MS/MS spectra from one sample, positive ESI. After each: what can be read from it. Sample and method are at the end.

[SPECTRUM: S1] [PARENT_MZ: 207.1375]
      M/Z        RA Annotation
  67.0543         6 C5H7+ (C8H12O2 lost)
  79.0542         7 C6H7+ (C7H12O2 lost)
  91.0542        19 C7H7+ (C6H12O2 lost)
  93.0696        19 C7H9+ (C6H10O2 lost)
  95.0851       100 C7H11+ (C6H8O2 lost)
 105.0697        36 C8H9+ (C5H10O2 lost)
 107.0853        17 C8H11+ (C5H8O2 lost)
 109.0641         7 C7H9O+ (C6H10O lost)
 119.0852        27 C9H11+ (C4H8O2 lost)
 121.0651         9 C8H9O+ (C5H10O lost)
 121.0996        16
 123.0798        33 C8H11O+ (C5H8O lost)
 123.1167         7 C9H15+ (C4H4O2 lost)
 131.0842         7 C10H11+ (C3H8O2 lost)
 147.0817         7
 149.0956        68 C10H13O+ (C3H6O lost)
 150.0981         7
 156.0932         8
 159.0790        10 C11H11O+ (C2H8O lost)
 160.0894         6
 165.1292         7
 189.1267         8 C13H17O+ (H2O lost)
ID: Ion C13H19O2+, likely [M+H]+ of C13H18O2; structure open. Confidence 0.82. Eluted at 2.8 min.
Chance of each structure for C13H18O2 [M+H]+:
- 4-Oxo-b-ionone, CC(=O)C=CC1=C(C)C(=O)CCC1(C)C (6%)
- 3,5,5-trimethyl-4-[(E)-3-oxobut-1-enyl]cyclohex-3-en-1-one, CC(=O)C=CC1=C(C)CC(=O)CC1(C)C (4%)
- not listed (90%)

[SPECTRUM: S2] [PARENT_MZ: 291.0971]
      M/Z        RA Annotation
 109.1010         6
 118.0649         6 C8H8N+ (C6H7NO5 lost)
 130.0645        58 C9H8N+ (C5H7NO5 lost)
 131.0677         6
 132.0800        28 C9H10N+ (C5H5NO5 lost)
 142.0644        12 C10H8N+ (C4H7NO5 lost)
 144.0800         8 C10H10N+ (C4H5NO5 lost)
 146.0591        25 C9H8NO+ (C5H7NO4 lost)
 157.0755         6 C10H9N2+ (C4H6O5 lost)
 158.0826         8
 159.0915       100 C10H11N2+ (C4H4O5 lost)
 160.0792         7
 160.0931        10
 170.0596        33 C11H8NO+ (C3H7NO4 lost)
 184.0752        14 C12H10NO+ (C2H5NO4 lost)
 185.0706        54 C11H9N2O+ (C3H6O4 lost)
 186.0738         6
 188.0699        29 C11H10NO2+ (C3H5NO3 lost)
 200.0701        10 C12H10NO2+ (C2H5NO3 lost)
 201.1014         7 C12H13N2O+ (C2H2O4 lost)
 227.0812        26 C13H11N2O2+ (CH2O2 + H2O lost)
 245.0915        14 C13H13N2O3+ (CH2O2 lost)
ID: [M+H]+ of C14H14N2O5; best candidate, uncertain: Malonyltryptophan, O=C(O)CC(=O)NC(Cc1c[nH]c2ccccc12)C(=O)O. Confidence 0.67. Eluted at 3.1 min.
Chance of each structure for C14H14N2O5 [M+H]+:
- Malonyltryptophan, O=C(O)CC(=O)NC(Cc1c[nH]c2ccccc12)C(=O)O (67%)
- not listed (33%)

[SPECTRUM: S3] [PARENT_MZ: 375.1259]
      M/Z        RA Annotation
 131.0000         2
 145.0255         2
 149.0127         2
 159.0311         2
 159.0996         2
 162.9991         2
 177.0526        13 C8H10NaO3+ (C6H14O7 lost)
 178.0559         3
 186.9954         1
 191.0225         1
 195.0511         5
 199.0215         3 C6H8NaO6+ (C8H16O4 lost)
 199.0940        23 C8H16NaO4+ (C6H8O6 lost)
 200.0978         2
 205.0001         1
 219.0194         3
 241.1059         6 C12H17O5+ (C2H7NaO5 lost)
 303.0731         4
 304.0722         1
 329.1177         2
 373.1801         2
 375.1258       100 precursor
ID: Ion C14H24NaO10+, likely [M+Na]+ of C14H24O10; structure open. A better scan would help confirm this. Confidence 0.76. Eluted at 2.6 min.

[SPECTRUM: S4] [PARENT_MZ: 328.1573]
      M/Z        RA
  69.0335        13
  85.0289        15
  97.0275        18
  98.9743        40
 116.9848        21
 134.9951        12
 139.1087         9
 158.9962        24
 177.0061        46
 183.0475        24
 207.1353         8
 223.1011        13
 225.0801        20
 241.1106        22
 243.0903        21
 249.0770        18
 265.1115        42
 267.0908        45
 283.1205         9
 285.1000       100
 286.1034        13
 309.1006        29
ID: Fragments with one fitting formula: 85.0289 C4H5O2+, 69.0335 C4H5O+. Eluted at 3.1 min.

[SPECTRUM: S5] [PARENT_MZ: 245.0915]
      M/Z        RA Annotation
 115.0550         5
 117.0563         6
 118.0646         4 C8H8N+ (C5H5NO3 lost)
 129.0700         4
 130.0450         3
 130.0650        24 C9H8N+ (C4H5NO3 lost)
 132.0798        62 C9H10N+ (C4H3NO3 lost)
 133.0846         5
 142.0629        14
 143.0706         3
 156.0819         6
 157.0742        14
 158.0834        12 C10H10N2+•
 159.0910       100 C10H11N2+ (C3H2O3 lost)
 160.0765         9
 160.0934         7
 167.0628        12
 184.0754         5 C12H10NO+ (CH3NO2 lost)
 185.0709        42 C11H9N2O+ (C2H4O2 lost)
 186.0759         5
ID: Ion C13H13N2O3+, likely [M+H]+ of C13H12N2O3; structure open. Likely class: Indoles and derivatives. Confidence 0.70. Eluted at 3.1 min.
Chance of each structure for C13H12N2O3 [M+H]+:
- O=C(O)CC(=O)NC=Cc1c[nH]c2ccccc12 (in silico) (5%)
- 4-(1H-indol-3-yl)-2-oxopyrrolidine-3-carboxylic acid, O=C(O)C1C(=O)NCC1c1c[nH]c2ccccc12 (5%)
- not listed (90%)

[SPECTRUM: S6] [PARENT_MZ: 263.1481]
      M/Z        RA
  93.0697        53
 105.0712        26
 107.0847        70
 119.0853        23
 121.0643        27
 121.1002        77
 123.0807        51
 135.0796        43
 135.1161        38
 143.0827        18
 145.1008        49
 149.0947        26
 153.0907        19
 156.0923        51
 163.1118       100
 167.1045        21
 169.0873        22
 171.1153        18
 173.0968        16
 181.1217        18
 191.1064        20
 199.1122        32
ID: Fragments with one fitting formula: 163.1118 C11H15O+, 123.0807 C8H11O+, 119.0853 C9H11+, 93.0697 C7H9+. Ranked ion formulas (unconfirmed): C12H23O6+ (66% of fragment height). Eluted at 2.8 min.

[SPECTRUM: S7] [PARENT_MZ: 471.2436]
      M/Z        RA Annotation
  69.0704        22   C5H9+
  85.0287        45 C4H5O2+
  97.0276        15 C5H5O2+
  99.0442         5 C5H7O2+
 109.0277         7 C6H5O2+
 111.1163       100  C8H15+
 112.1194        10
 115.0391         4 C5H7O3+
 123.1178         7
 127.0389        40 C6H7O3+
 129.1268        69 C8H17O+
 130.1317         7
 145.0485        56 C6H9O4+
 147.1382         8 C8H19O2+
 159.0653        10 C7H11O4+
 163.0592        12 C6H11O5+
 216.1219        25
 255.0986        26
 259.0767         4
 260.1128        18
 277.0834         5
 279.0353         5
ID: Tentatively CC(C)CCC(O)CCOC1OC(CO)C(O)C(O)C1OC1OC(CO)C(O)C(O)C1O or a related isomer (C20H38O12, [M+H]+). Likely class: Fatty Acyls. Confidence 0.68. Eluted at 3.1 min.
Chance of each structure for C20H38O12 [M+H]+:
- CC(C)CCC(O)CCOC1OC(CO)C(O)C(O)C1OC1OC(CO)C(O)C(O)C1O (68%)
- not listed (32%)

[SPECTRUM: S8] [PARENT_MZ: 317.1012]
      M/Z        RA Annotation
 119.0484         7 C8H7O+ (C9H10O5 lost)
 123.0437        25 C7H7O2+ (C10H10O4 lost)
 147.0429        21 C9H7O2+ (C8H10O4 lost)
 148.0432         4
 149.0594         8 C9H9O2+ (C8H8O4 lost)
 161.0579         8
 165.0539       100 C9H9O3+ (C8H8O3 lost)
 166.0568         5
 177.0538         4 C10H9O3+ (C7H8O3 lost)
 207.0663        10
ID: Ion C17H17O6+, likely [M+H]+ of C17H16O6; structure open. Confidence 0.86. Eluted at 2.5 min.

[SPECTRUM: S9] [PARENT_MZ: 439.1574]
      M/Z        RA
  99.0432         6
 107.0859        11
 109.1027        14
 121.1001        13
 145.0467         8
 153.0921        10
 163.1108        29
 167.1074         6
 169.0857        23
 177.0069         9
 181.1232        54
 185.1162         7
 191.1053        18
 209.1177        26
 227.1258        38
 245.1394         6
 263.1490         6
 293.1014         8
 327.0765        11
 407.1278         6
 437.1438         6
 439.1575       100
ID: Ion formula probably C19H28NaO10+. This ion alone may not settle the call. Eluted at 2.8 min.

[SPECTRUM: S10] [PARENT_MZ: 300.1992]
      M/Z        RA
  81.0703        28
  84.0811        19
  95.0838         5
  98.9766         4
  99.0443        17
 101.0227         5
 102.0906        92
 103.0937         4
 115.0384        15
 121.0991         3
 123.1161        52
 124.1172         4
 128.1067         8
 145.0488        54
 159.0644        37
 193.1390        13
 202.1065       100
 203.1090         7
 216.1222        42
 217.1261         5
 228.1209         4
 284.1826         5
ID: Likely magnesium adduct ion: MgC12H31NO4Na+. Confidence 0.56. Eluted at 3.0 min.

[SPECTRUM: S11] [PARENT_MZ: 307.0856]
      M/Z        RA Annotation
  92.0481         5
  93.0330        19  C6H5O+
  95.0602         9 C5H7N2+
  96.0678        15
 108.0442        15 C6H6NO+ (C7H9N3O2S lost)
 120.0438        53 C7H6NO+ from *c1ccc(NC=O)cc1
 122.0691         9
 123.0784        68 C6H9N3+•
 124.0863       100 C6H10N3+ from *Nc1nc(C)cc(C)n1
 125.0906         6
 136.0389        26 C7H6NO2+ (C6H9N3OS lost)
 138.0546         6 C7H8NO2+ (C6H7N3OS lost)
 147.0420         5
 148.0495        57 C7H6N3O+ (C6H9NO2S lost)
 184.0054        41 C7H6NO3S+ from *S(=O)(=O)c1ccc(NC=O)cc1
 186.0336        14
 204.0436        67 C6H10N3O3S+ (C7H5N lost)
 205.0453         6
 213.1129        17 C12H13N4+ (CH2O3S lost)
 241.1080        63 C13H13N4O+ (H2O2S lost)
 242.1089         8
 307.0848        73 precursor
ID: [M+H]+ of C13H14N4O3S, probably Cc1cc(C)nc(NS(=O)(=O)c2ccc(NC=O)cc2)n1. Likely class: Benzene and substituted derivatives. Confidence 0.72. Eluted at 2.6 min.
Chance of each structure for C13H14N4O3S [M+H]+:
- Cc1cc(C)nc(NS(=O)(=O)c2ccc(NC=O)cc2)n1 (72%)
- not listed (28%)

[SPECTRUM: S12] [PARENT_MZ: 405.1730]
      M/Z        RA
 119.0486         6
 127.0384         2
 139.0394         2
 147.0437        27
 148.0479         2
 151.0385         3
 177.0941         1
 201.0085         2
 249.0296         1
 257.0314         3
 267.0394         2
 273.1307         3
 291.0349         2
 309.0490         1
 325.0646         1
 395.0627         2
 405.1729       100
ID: Losses from the precursor: C5H8O4 to 273.1307. Fragments with one fitting formula: 127.0384 C6H7O3+. Eluted at 2.7 min.

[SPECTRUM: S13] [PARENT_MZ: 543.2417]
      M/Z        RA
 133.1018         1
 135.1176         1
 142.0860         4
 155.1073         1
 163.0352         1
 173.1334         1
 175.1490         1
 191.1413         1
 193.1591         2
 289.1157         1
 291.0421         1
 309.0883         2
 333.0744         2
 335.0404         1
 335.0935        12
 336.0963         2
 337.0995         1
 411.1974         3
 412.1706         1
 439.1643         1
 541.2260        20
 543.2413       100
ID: Ion formula probably C24H40NaO12+. This ion alone may not settle the call. Eluted at 2.9 min.

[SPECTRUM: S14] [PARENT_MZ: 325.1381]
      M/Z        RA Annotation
  81.0328         6  C5H5O+
 102.0898         5
 145.0504         6
 145.0811         8
 147.0442         8 C9H7O2+ (C6H14N2O4 lost)
 147.0906        12 C9H11N2+ (C6H10O6 lost)
 164.9841         7
 173.0713        10 C10H9N2O+ (C5H12O5 lost)
 175.0856        22 C10H11N2O+ (C5H10O5 lost)
 182.0529         8
 191.0432         6
 191.0809       100 C10H11N2O2+ from *n1c(=O)c(=O)[nH]c2cc(C)c(C)cc21
 192.0825         7
 202.1043        10
 208.0243        12 C9H6NO5+ (C6H15NO lost)
 228.1220         6 C11H18NO4+ (C4H3NO2 lost)
 307.1247         9
ID: [M+H]+ of C15H20N2O6, probably Quinoxalinedione + 2Methyl +, Cc1cc2[nH]c(=O)c(=O)n(CC(O)C(O)C(O)CO)c2cc1C. Confidence 0.75. Eluted at 2.8 min.
Chance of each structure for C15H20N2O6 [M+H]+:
- Quinoxalinedione + 2Methyl +, Cc1cc2[nH]c(=O)c(=O)n(CC(O)C(O)C(O)CO)c2cc1C (75%)
- Cc1cc2[nH]c(=O)c(=O)[nH]c2c(CC(O)C(O)C(O)CO)c1C (5%)
- not listed (20%)

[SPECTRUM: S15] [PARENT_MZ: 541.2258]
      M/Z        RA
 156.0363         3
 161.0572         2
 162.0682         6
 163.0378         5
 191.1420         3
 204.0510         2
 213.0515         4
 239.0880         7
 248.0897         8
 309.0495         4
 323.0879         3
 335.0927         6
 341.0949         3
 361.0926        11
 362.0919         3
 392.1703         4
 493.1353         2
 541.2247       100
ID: Ion formula probably C24H38NaO12+. A better scan would help confirm this. Eluted at 2.9 min.

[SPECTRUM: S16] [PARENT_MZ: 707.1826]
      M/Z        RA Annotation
 279.0634         1
 295.0595        14 C17H11O5+
 296.0640         2
 297.0739         2
 323.0549       100 C18H11O6+
 324.0581        19
 325.0599         3
 341.0653         1
 497.1071         1
ID: Ion formula probably C32H35O18+. Confidence 0.80. Eluted at 3.0 min.

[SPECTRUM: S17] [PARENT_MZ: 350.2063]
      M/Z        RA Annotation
  81.0702        10   C6H9+
  84.0805         5 C5H10N+
  99.0453        18
 101.0216         6
 102.0904        18 C5H12NO+
 115.0365         8
 123.1161        40  C9H15+
 126.0555         4 C6H8NO2+
 143.0938        53
 145.0485        46 C6H9O4+
 146.0545         4
 156.1005         5 C8H14NO2+ (C10H14N2O2 lost)
 159.0643        28 C7H11O4+ (C11H17N3 lost)
 202.1074       100 C9H16NO4+ (C9H12N2 lost)
 203.1093        15
 216.1227        61 C10H18NO4+ (C8H10N2 lost)
 217.1264         6
 228.1225         8 C11H18NO4+ (C7H10N2 lost)
 243.1526         5
 245.1495         5 C11H21N2O4+ (C7H7N lost)
 250.1556         7
 324.2175        12
ID: Ion C18H28N3O4+, likely [M+H]+ of C18H27N3O4; structure open. A better scan would help confirm this. Confidence 0.72. Eluted at 3.2 min.

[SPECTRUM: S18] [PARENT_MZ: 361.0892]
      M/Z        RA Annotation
  91.0535         6 C7H7+ benzyl/tropylium
 119.0497        22 C8H7O+ from *C=Cc1ccc(O)cc1
 120.0525         9
 127.0380         4 C6H7O3+
 143.0018         7
 146.0326         5
 147.0124         4
 147.0437       100 C9H7O2+ coumaroyl acylium
 148.0480        21
 161.0109         7
 169.0243        15
 174.9899         4
 177.0534        14 C10H9O3+ (C6H9NaO5 lost)
 189.0060         4
 197.0400        11
 215.0526        10 C7H12NaO6+ (C9H6O2 lost)
 221.0118         4
 257.0288        13 C10H9O8+ (C6H9Na lost)
 258.0374         8
 315.0838         4 C15H16NaO6+ (CH2O2 lost)
 343.0773        18 C16H16NaO7+ (H2O lost)
 361.0906        41 precursor
ID: [M+Na]+ of C16H18O8, probably O=C(C=Cc1ccc(O)cc1)OC1CC(O)(C(=O)O)CC(O)C1O. Confidence 0.71. Eluted at 2.7 min.
Chance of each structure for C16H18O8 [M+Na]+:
- O=C(C=Cc1ccc(O)cc1)OC1CC(O)(C(=O)O)CC(O)C1O (71%)
- 4-P-Coumaroylquinic acid, O=C(C=Cc1ccc(O)cc1)OC1C(O)CC(O)(C(=O)O)CC1O (4%)
- not listed (25%)

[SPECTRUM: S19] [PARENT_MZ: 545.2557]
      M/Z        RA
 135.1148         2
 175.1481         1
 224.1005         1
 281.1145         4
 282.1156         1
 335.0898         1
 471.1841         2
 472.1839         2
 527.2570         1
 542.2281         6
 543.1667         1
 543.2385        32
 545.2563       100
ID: Ion formula probably C24H42NaO12+. Eluted at 3.0 min.

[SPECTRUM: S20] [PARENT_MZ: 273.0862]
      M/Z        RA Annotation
 119.0518         8
 130.0657        13 C9H8N+ (C5H5NO4 lost)
 132.0821        11
 147.0437        40 C9H7O2+ (C5H6N2O2 lost)
 153.0172       100 C7H5O4+ (C7H8N2 lost)
 154.0225         7
 157.0734         7
 159.0900        17
 160.0902         7
 169.0739         9
 170.0615        18
 185.0714        15 C11H9N2O+ (C3H4O3 lost)
 188.0710         5 C11H10NO2+ (C3H3NO2 lost)
ID: Ion formula probably C14H13N2O4+. This ion alone may not settle the call. Confidence 0.89. Eluted at 3.1 min.

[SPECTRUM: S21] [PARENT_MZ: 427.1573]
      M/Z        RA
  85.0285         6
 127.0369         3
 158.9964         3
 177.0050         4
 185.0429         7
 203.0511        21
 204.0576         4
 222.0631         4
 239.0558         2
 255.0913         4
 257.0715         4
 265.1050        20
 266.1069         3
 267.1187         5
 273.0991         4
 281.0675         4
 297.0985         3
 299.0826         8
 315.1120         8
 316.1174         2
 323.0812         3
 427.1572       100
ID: Ion C18H28NaO10+, likely [M+Na]+ of C18H28O10; structure open. Eluted at 3.2 min.

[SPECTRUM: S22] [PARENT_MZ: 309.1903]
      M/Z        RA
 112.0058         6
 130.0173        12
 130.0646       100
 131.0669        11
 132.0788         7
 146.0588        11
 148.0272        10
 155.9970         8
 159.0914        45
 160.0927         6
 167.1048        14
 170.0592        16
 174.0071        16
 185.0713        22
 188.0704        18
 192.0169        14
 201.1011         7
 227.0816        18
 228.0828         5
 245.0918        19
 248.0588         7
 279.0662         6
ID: Composition C14H29O7+; not identified further. A better scan would help confirm this. Much of the strong signal is not assigned to this ion. Eluted at 3.1 min.

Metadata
Sample origin: Malus domestica
Instrument: maXis
Strain: Ribston Pippin
Material: apple cider
Tags: apple cider
